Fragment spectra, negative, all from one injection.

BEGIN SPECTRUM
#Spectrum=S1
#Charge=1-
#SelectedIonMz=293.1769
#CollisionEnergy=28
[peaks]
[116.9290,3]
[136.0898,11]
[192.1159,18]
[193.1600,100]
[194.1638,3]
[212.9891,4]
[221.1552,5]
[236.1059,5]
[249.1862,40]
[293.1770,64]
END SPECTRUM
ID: Ion C17H25O4-, likely [M-H]- of C17H26O4; structure open. Estimated probability 0.82. tR 148 s.
Peak assignments: 293.1770 = C17H25O4- (precursor) | 249.1862 = C16H25O2- loss of CO2 | 221.1552 = C14H21O2- loss of C3H4O2 | 193.1600 = C13H21O- | 192.1159 = C12H16O2-• | 136.0898 = C9H12O-•

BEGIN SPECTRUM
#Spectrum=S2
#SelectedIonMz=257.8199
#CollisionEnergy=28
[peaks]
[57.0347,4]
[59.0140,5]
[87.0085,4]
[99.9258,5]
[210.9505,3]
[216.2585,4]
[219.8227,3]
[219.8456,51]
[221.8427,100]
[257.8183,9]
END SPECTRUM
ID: Reads as inorganic or metal-containing ion. Estimated probability 0.80. tR 147 s.

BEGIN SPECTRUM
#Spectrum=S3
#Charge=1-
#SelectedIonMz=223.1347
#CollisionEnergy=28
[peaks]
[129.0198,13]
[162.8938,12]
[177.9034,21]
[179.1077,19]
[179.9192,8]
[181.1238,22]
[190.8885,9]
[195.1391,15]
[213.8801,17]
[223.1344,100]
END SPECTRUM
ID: Ion formula C13H19O3-; adduct and structure open. tR 144 s.

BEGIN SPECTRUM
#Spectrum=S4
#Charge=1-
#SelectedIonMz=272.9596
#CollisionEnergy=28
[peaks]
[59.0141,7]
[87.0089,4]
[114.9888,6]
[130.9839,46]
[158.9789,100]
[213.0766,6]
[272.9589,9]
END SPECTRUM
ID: Reads as inorganic or metal-containing ion. A better scan would help confirm this. Estimated probability 0.78. tR 146 s.

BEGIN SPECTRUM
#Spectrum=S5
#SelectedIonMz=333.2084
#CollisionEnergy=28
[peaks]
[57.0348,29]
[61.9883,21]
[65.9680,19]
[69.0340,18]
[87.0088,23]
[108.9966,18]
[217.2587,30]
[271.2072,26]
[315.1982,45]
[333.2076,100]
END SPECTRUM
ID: Best ion formula, uncertain: C20H29O4-. Estimated probability 0.78. The spectrum may be mixed. tR 147 s.
Peak assignments: 333.2076 = C20H29O4- (precursor) | 315.1982 = C20H27O3- loss of H2O | 271.2072 = C19H27O- loss of CH2O3 | 87.0088 = C3H3O3- | 69.0340 = C4H5O- | 57.0348 = C3H5O-

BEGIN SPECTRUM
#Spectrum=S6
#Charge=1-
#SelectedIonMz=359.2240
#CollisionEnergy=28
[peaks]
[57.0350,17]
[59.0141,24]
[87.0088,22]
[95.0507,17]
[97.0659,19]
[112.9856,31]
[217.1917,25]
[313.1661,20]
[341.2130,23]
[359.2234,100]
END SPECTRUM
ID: Best ion formula, uncertain: C22H31O4-. Estimated probability 0.70. The spectrum may be mixed. tR 144 s.
Peak assignments: 359.2234 = C22H31O4- (precursor) | 341.2130 = C22H29O3- loss of H2O | 97.0659 = C6H9O- | 95.0507 = C6H7O- | 87.0088 = C3H3O3- | 59.0141 = C2H3O2- | 57.0350 = C3H5O-

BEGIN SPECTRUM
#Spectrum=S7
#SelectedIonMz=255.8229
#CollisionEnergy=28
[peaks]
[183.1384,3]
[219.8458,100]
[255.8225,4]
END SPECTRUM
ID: Reads as inorganic or metal-containing ion. A better scan would help confirm this. Estimated probability 0.78. The spectrum may be mixed. tR 147 s.

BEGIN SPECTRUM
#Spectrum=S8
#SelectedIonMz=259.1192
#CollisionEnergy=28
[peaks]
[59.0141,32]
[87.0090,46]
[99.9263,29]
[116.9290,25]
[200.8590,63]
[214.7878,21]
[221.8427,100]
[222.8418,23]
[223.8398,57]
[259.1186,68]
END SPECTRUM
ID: Ion formula C12H19O6-; adduct and structure open. A better scan would help confirm this. Some main peaks are unassigned, so the spectrum may be mixed. The spectrum may be mixed. tR 147 s.

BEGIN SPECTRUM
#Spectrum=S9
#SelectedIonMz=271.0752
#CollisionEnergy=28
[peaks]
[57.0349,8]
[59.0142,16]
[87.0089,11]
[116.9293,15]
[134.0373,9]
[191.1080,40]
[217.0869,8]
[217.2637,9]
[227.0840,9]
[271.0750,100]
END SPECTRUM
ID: Precursor loses HPO3 to 191.1080. Low-mass fragments fit 87.0089 C3H3O3-, 59.0142 C2H3O2-, 57.0349 C3H5O-. No formula scored well. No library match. The spectrum may be mixed. tR 146 s.

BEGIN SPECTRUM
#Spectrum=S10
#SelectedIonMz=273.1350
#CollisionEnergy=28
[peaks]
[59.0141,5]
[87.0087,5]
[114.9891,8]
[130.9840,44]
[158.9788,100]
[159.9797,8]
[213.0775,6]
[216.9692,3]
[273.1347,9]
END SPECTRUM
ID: Best ion formula, uncertain: C13H21O6-. The call may need more than this one scan. Some main peaks are unassigned, so the spectrum may be mixed. The spectrum may be mixed. tR 143 s.

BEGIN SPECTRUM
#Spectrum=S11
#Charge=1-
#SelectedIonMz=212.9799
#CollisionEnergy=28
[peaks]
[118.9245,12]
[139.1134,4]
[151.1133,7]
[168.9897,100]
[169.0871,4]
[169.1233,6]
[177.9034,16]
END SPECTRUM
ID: Likely PFBA, O=C(O)C(F)(F)C(F)(F)C(F)(F)F or a close isomer (C4HF7O2, [M-H]-). Class: Alkyl halides. Estimated probability 0.84. tR 145 s.
Chance of each structure for C4HF7O2 [M-H]-: PFBA, O=C(O)C(F)(F)C(F)(F)C(F)(F)F 48% | none of these 52%
Peak assignments: 168.9897 = C3F7- loss of CO2

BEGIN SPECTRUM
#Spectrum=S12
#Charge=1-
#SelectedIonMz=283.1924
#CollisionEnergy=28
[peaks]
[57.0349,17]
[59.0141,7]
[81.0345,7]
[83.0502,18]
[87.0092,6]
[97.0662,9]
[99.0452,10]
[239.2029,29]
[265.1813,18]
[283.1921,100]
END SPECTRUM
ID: Ion C16H27O4-, likely [M-H]- of C16H28O4; structure open. Estimated probability 0.88. The spectrum may be mixed. tR 146 s.
Peak assignments: 283.1921 = C16H27O4- (precursor) | 265.1813 = C16H25O3- loss of H2O | 239.2029 = C15H27O2- loss of CO2 | 99.0452 = C5H7O2- | 97.0662 = C6H9O- | 87.0092 = C3H3O3- | 83.0502 = C5H7O- | 81.0345 = C5H5O- | 59.0141 = C2H3O2- | 57.0349 = C3H5O-

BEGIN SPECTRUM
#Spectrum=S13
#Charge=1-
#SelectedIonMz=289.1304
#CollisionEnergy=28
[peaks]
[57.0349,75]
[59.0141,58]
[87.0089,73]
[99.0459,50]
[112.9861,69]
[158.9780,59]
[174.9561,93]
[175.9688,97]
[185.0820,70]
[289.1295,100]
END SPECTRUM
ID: Reads as magnesium adduct ion (MgC12H24NO3Cl-). Estimated probability 0.54. tR 146 s.

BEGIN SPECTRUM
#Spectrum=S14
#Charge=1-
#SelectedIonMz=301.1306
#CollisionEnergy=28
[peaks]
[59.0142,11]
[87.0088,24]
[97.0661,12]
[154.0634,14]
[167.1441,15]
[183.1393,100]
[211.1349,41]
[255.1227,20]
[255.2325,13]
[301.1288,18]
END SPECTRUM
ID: Best ion formula, uncertain: C14H21O7-. Estimated probability 0.78. tR 145 s.
Peak assignments: 301.1288 = C14H21O7- (precursor) | 211.1349 = C12H19O3- loss of C2H2O4 | 183.1393 = C11H19O2- | 167.1441 = C11H19O- | 154.0634 = C8H10O3-• | 97.0661 = C6H9O- | 87.0088 = C3H3O3- | 59.0142 = C2H3O2-

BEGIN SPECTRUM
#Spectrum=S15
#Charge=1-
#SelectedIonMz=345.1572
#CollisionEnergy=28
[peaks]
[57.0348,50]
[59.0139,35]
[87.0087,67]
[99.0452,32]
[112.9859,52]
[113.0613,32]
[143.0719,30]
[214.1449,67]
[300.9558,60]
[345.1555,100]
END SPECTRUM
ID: Reads as magnesium adduct ion (MgC15H28NO4Cl-). Estimated probability 0.52. tR 143 s.

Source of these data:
Organism or sample type: Mus musculus
MS platform: Thermo Q Exactive HF hybrid Orbitrap
Medium: standard chow diet
Material: liver
Title: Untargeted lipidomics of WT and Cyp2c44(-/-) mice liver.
